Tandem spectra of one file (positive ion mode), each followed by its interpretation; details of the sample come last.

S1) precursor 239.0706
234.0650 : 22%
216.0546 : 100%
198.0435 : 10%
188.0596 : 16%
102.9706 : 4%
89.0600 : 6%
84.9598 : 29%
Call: Reads as calcium adduct ion (CaC9H15N2O3+). Retention time: 2.6 min.

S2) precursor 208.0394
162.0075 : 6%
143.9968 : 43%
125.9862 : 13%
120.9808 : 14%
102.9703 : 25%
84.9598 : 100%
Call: Reads as calcium adduct ion (CaC7H10N3O2+). Retention time: 0.8 min.

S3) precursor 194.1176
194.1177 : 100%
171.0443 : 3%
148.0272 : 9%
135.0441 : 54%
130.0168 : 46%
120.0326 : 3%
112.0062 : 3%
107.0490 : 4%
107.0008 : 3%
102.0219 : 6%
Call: Tentative composition C11H16NO2+. Retention time: 0.7 min.

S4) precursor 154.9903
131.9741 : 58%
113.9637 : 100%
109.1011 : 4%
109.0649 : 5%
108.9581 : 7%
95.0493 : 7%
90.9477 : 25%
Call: Reads as iron adduct ion (FeC4H7N2O+). Retention time: 0.9 min.

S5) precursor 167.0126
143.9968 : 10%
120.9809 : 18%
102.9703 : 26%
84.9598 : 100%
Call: Likely inorganic or metal-containing ion. Retention time: 2.9 min.

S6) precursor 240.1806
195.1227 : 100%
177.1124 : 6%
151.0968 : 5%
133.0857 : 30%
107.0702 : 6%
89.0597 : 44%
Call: [M+NH4]+ of C10H22O5, probably 3,6,9,12-Tetraoxatetradecan-1-ol, CCOCCOCCOCCOCCO. Likely class: Organooxygen compounds. Retention time: 1.7 min.
Ranked candidates for C10H22O5 [M+NH4]+: 3,6,9,12-Tetraoxatetradecan-1-ol, CCOCCOCCOCCOCCO: 0.73; other: 0.27
Assigned peaks: m/z 195.1227 C8H19O5+ (C2H7N lost); m/z 177.1124 C8H17O4+ (C2H9NO lost); m/z 151.0968 C6H15O4+ (*OCCOCCOCCO); m/z 107.0702 C4H11O3+ (*OCCOCCO); m/z 89.0597 C4H9O2+

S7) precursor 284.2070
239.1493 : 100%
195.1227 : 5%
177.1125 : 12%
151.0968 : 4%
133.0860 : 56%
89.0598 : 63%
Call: Tentatively 3,6,9,12,15-Pentaoxaheptadecan-1-ol, CCOCCOCCOCCOCCOCCO (C12H26O6, [M+NH4]+). Likely class: Organooxygen compounds. Retention time: 2.4 min.
Ranked candidates for C12H26O6 [M+NH4]+: 3,6,9,12,15-Pentaoxaheptadecan-1-ol, CCOCCOCCOCCOCCOCCO: 0.54; other: 0.46
Assigned peaks: m/z 239.1493 C10H23O6+ (C2H7N lost); m/z 195.1227 C8H19O5+ (C4H11NO lost); m/z 151.0968 C6H15O4+; m/z 133.0860 C6H13O3+; m/z 89.0598 C4H9O2+

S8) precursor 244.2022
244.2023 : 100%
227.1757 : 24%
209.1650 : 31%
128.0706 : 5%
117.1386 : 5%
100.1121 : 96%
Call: Tentatively N'-(6-aminohexyl)hexanediamide, NCCCCCCNC(=O)CCCCC(N)=O (C12H25N3O2, [M+H]+). Retention time: 1.1 min.
Ranked candidates for C12H25N3O2 [M+H]+: N'-(6-aminohexyl)hexanediamide, NCCCCCCNC(=O)CCCCC(N)=O: 0.52; other: 0.48
Assigned peaks: m/z 244.2023 C12H26N3O2+ precursor; m/z 227.1757 C12H23N2O2+ (NH3 lost); m/z 209.1650 C12H21N2O+ (H2O + NH3 lost); m/z 128.0706 C6H10NO2+; m/z 117.1386 C6H17N2+; m/z 100.1121 C6H14N+

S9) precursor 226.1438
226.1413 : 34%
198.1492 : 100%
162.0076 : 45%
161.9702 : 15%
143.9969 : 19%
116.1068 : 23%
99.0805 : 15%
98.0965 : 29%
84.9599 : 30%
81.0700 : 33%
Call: Tentative composition C12H20NO3+. Retention time: 3.0 min.
Assigned peaks: m/z 226.1413 C12H20NO3+ precursor; m/z 198.1492 C11H20NO2+ (CO lost); m/z 116.1068 C6H14NO+; m/z 99.0805 C6H11O+; m/z 98.0965 C6H12N+; m/z 81.0700 C6H9+

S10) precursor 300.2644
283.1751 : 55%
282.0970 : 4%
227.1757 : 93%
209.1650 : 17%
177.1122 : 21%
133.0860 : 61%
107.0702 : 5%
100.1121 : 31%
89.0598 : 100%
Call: Low-mass fragments fit 100.1121 C6H14N+, 89.0598 C4H9O2+. Possible markers: 89.0598 (polyethylene glycol unit). Retention time: 3.0 min.

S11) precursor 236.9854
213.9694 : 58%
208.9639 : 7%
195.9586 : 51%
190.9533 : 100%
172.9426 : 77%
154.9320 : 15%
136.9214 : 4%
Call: Likely inorganic or metal-containing ion. Retention time: 0.8 min.

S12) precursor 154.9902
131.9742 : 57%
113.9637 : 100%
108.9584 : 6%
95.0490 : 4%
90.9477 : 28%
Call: Reads as iron adduct ion (FeC4H7N2O+). Retention time: 1.6 min.

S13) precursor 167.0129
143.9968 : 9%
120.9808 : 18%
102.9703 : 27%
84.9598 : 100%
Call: Likely inorganic or metal-containing ion. Retention time: 1.0 min.

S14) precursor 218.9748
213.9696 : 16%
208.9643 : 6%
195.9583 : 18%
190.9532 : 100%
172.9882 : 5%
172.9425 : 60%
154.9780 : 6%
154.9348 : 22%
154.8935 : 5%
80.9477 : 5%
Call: Likely inorganic or metal-containing ion. Retention time: 0.7 min.

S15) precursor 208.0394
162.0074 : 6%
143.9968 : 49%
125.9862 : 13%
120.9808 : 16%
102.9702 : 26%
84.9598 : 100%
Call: Reads as calcium adduct ion (CaC7H10N3O2+). Retention time: 1.3 min.

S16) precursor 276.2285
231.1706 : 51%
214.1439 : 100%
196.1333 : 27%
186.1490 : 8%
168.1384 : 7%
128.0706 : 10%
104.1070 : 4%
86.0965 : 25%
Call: Candidate ion formulas, none certain: C13H30N3O3+, score 0.09. Losses from the precursor: C2H7N to 231.1706. Low-mass fragments fit 168.1384 C10H18NO+, 86.0965 C5H12N+. Possible markers: 86.0965 (leucine or isoleucine immonium). Retention time: 2.3 min.

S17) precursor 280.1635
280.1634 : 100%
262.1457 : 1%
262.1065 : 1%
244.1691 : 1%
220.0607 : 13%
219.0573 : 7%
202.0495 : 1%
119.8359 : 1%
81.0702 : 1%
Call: The ion is C12H23N3NaO3+. This ion alone may not settle the call. Retention time: 2.1 min.

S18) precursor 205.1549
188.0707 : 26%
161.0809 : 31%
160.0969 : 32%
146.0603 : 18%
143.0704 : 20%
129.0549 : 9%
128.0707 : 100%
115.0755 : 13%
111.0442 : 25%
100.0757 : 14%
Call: C9H21N2O3+; most likely C9H17NO3 as [M+NH4]+. No structure assigned. Retention time: 2.6 min.
Ranked candidates for C9H17NO3 [M+NH4]+: 7-(dimethylamino)-7-oxoheptanoic acid, CN(C)C(=O)CCCCCC(=O)O: 0.13; other: 0.87
Assigned peaks: m/z 160.0969 C7H14NO3+ (C2H7N lost); m/z 128.0707 C6H10NO2+ (C3H11NO lost); m/z 115.0755 C6H11O2+ (C3H10N2O lost); m/z 111.0442 C6H7O2+ (C3H14N2O lost); m/z 100.0757 C5H10NO+

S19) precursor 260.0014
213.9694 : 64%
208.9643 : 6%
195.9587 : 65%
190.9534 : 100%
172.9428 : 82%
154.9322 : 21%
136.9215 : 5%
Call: Likely inorganic or metal-containing ion. Retention time: 0.8 min.

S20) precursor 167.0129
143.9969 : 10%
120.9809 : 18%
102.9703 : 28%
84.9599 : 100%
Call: Likely inorganic or metal-containing ion. Retention time: 2.0 min.

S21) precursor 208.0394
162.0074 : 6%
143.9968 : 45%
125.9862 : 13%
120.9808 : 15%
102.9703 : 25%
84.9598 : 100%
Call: Reads as calcium adduct ion (CaC7H10N3O2+). Retention time: 1.9 min.

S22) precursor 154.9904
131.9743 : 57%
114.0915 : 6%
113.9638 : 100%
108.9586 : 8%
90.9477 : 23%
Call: Reads as iron adduct ion (FeC4H7N2O+). Retention time: 2.2 min.

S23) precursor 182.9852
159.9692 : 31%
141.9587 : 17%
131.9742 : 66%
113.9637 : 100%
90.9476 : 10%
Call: Likely inorganic or metal-containing ion. Retention time: 1.8 min.

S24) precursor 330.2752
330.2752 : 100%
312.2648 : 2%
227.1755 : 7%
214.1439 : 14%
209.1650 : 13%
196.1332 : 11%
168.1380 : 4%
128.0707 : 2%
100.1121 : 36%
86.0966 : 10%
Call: C17H36N3O3+; most likely C17H35N3O3 as [M+H]+. No structure assigned. Retention time: 2.8 min.
Assigned peaks: m/z 330.2752 C17H36N3O3+ precursor; m/z 312.2648 C17H34N3O2+ (H2O lost); m/z 227.1755 C12H23N2O2+; m/z 214.1439 C11H20NO3+; m/z 168.1380 C10H18NO+; m/z 128.0707 C6H10NO2+; m/z 100.1121 C6H14N+; m/z 86.0966 C5H12N+

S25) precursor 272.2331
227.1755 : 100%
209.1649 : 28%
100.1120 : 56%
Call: Candidate ion formulas, none certain: C14H30N3O2+, score 0.88. If right, neutral C14H29N3O2, [M+H]+. Under C14H30N3O2+: peaks explained: 227.1755 C12H23N2O2+, 209.1649 C12H21N2O+, 100.1120 C6H14N+. Losses from the precursor: C2H7N to 227.1755. Retention time: 2.9 min.

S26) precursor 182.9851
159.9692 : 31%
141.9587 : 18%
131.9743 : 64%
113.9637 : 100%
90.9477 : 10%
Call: Likely inorganic or metal-containing ion. Retention time: 1.3 min.

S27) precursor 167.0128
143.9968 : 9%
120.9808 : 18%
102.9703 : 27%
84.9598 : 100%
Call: Likely inorganic or metal-containing ion. Retention time: 1.3 min.

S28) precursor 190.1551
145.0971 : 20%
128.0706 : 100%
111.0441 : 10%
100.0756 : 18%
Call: Losses from the precursor: C2H7N to 145.0971. Low-mass fragments fit 145.0971 C6H13N2O2+, 100.0756 C5H10NO+. Retention time: 0.9 min.

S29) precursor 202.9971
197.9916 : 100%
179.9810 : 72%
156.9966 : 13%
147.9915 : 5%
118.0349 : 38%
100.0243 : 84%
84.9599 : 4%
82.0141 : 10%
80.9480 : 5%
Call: Reads as magnesium adduct ion (MgC4H7N2O4S+). Retention time: 0.7 min.

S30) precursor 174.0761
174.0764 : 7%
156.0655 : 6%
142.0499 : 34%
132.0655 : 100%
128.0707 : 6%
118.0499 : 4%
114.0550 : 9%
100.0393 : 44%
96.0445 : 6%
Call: C7H12NO4+; most likely C7H11NO4 as [M+H]+. No structure assigned. Retention time: 1.5 min.
Assigned peaks: m/z 174.0764 C7H12NO4+ precursor; m/z 156.0655 C7H10NO3+ (H2O lost); m/z 142.0499 C6H8NO3+ (CH4O lost); m/z 132.0655 C5H10NO3+ (C2H2O lost); m/z 128.0707 C6H10NO2+ (CH2O2 lost); m/z 118.0499 C4H8NO3+ (C3H4O lost); m/z 114.0550 C5H8NO2+ (C2H4O2 lost); m/z 100.0393 C4H6NO2+ (C3H6O2 lost); m/z 96.0445 C5H6NO+ (C2H6O3 lost)

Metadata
Source given for the study: environmental samples
MS platform: Q Exactive
Method: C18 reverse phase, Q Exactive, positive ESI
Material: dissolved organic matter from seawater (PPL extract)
Extract: solid phase extraction (PPL), methanol
Dataset: Lab ETNP 2017 and 2018
